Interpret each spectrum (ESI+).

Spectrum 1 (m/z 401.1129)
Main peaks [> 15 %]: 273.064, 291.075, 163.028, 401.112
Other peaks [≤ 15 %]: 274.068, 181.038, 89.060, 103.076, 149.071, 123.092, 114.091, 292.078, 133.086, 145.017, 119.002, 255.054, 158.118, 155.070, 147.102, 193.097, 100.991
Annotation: Low-mass fragments fit 89.060 C4H9O2+. Tentative formulas, best first: C23H17N2O5+ 0.11. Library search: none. Elutes at 3.2 min.

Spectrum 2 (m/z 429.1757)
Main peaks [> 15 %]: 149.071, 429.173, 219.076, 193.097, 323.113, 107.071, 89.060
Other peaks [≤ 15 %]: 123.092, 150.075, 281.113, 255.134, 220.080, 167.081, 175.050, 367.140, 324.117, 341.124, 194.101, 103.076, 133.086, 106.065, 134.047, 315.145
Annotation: Low-mass fragments fit 107.071 C4H11O3+, 89.060 C4H9O2+. Formula: undetermined. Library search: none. Elutes at 3.2 min.

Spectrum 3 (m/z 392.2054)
Main peaks [> 15 %]: 149.023, 392.205 [C20H27N5NaO2+ precursor], 319.116 [C16H16N4NaO2+], 155.070, 173.081 [C7H10N4Na+], 150.027, 320.119
Other peaks [≤ 15 %]: 217.107 [C9H14N4NaO+], 111.044 [C6H7O2+], 89.060, 167.034 [C7H4N4Na+], 261.133, 270.121 [C13H17N3NaO2+], 114.092 [C6H12NO+], 83.050 [C5H7O+], 156.073, 129.055, 83.086, 133.086, 103.076, 149.071, 158.117, 101.035, 127.076, 193.098, 123.092, 101.060, 171.085, 99.044
Annotation: Tentative composition C20H27N5NaO2+. Another ion of the same compound would help confirm this. Elutes at 3.2 min.

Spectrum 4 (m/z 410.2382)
Main peaks [> 15 %]: 155.070, 173.081 [C8H13O4+], 393.212 [C18H33O9+], 261.133 [C12H21O6+], 217.107 [C10H17O5+], 305.159 [C14H25O7+], 114.092, 111.044 [C6H7O2+], 158.118 [C8H16NO2+], 410.238 [C18H36NO9+ precursor]
Other peaks [≤ 15 %]: 89.060 [C4H9O2+], 394.215, 156.074, 129.055 [C6H9O3+], 174.084, 133.086 [C6H13O3+], 99.044 [C5H7O2+], 83.050 [C5H7O+], 262.136, 349.185 [C16H29O8+], 218.110, 101.060 [C5H9O2+], 199.096 [C10H15O4+], 103.076 [C5H11O2+], 137.060 [C8H9O2+], 127.076, 306.162, 87.045, 159.121, 289.212, 83.086, 149.071
Annotation: Ion C18H36NO9+, likely [M+NH4]+ of C18H32O9; structure open. Elutes at 3.2 min.
Structure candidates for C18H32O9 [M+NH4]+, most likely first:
O=C1CCCCC(=O)OCCOCCOCCOCCOCCOCCO1 (in silico) (12%)
none of these (88%)

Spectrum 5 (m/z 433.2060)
Main peaks [> 15 %]: 155.070, 433.206 [C20H33O10+ precursor], 173.081 [C8H13O4+], 111.044 [C6H7O2+], 217.107 [C10H17O5+]
Other peaks [≤ 15 %]: 156.074, 389.180 [C18H29O9+], 83.050 [C5H7O+], 127.075 [C7H11O2+], 129.055 [C6H9O3+], 101.060, 113.060, 174.084, 261.133, 199.096, 218.110
Annotation: Tentatively 1,4,7,14,17,20-hexaoxacyclohexacosane-8,13,21,26-tetrone, O=C1CCCCC(=O)OCCOCCOC(=O)CCCCC(=O)OCCOCCO1 (C20H32O10, [M+H]+). Likely class: Carboxylic acids and derivatives. Elutes at 3.2 min.
Structure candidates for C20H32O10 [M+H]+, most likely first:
1,4,7,14,17,20-hexaoxacyclohexacosane-8,13,21,26-tetrone, O=C1CCCCC(=O)OCCOCCOC(=O)CCCCC(=O)OCCOCCO1 (67%)
none of these (33%)

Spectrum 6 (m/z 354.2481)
Main peaks [> 15 %]: 103.076 [C5H11O2+], 147.102 [C7H15O3+], 87.045 [C4H7O2+], 89.060 [C4H9O2+], 129.091 [C7H13O2+], 100.076, 144.102, 85.065 [C5H9O+]
Other peaks [≤ 15 %]: 133.086 [C6H13O3+], 193.097, 173.117 [C9H17O3+], 101.060 [C5H9O2+], 104.079, 206.139 [C9H20NO4+], 149.073, 97.053, 114.092, 219.076, 158.117, 337.222, 177.112, 117.091, 148.105, 248.139, 123.093, 192.076
Annotation: Ion C16H36NO7+, likely [M+NH4]+ of C16H32O7; structure open. This scan alone may not settle the call. Elutes at 3.2 min.

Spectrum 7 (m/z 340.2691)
Main peaks [> 15 %]: 103.076 [C5H11O2+], 340.269 [C16H38NO6+ precursor], 89.060 [C4H9O2+], 243.071, 149.071, 147.102 [C7H15O3+], 133.086 [C6H13O3+], 114.092, 193.097, 158.117 [C8H16NO2+], 97.053, 123.092
Other peaks [≤ 15 %]: 155.072, 177.066, 219.077, 171.084, 177.113 [C8H17O4+], 175.089, 320.102, 173.082 [C8H13O4+], 131.107 [C7H15O2+], 195.079, 87.045 [C4H7O2+], 111.044 [C6H7O2+], 106.067, 253.168, 129.055 [C6H9O3+], 83.050 [C5H7O+], 217.111, 295.217, 234.069, 175.135 [C9H19O3+], 104.080, 208.071, 121.078, 245.190
Annotation: Tentative composition C16H38NO6+. Elutes at 3.2 min.

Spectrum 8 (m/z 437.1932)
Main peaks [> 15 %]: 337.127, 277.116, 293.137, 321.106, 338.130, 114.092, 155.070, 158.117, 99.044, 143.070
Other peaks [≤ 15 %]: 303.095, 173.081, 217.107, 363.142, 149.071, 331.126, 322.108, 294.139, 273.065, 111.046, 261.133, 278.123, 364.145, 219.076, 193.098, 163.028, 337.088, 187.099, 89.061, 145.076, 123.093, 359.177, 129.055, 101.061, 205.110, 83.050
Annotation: Low-mass fragments fit 111.046 C6H7O2+. Tentative formulas, best first: C21H29N2O8+ 0.11. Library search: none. Elutes at 3.2 min.

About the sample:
Organism or sample type: Homo sapiens
Acquired on: Q Exactive
Study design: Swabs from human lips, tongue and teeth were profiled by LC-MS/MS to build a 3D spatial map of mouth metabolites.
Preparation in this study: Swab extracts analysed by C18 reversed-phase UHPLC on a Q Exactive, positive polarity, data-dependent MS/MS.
Method: C18 RP-UHPLC, Q Exactive, positive mode
Material: mouth swab
Project: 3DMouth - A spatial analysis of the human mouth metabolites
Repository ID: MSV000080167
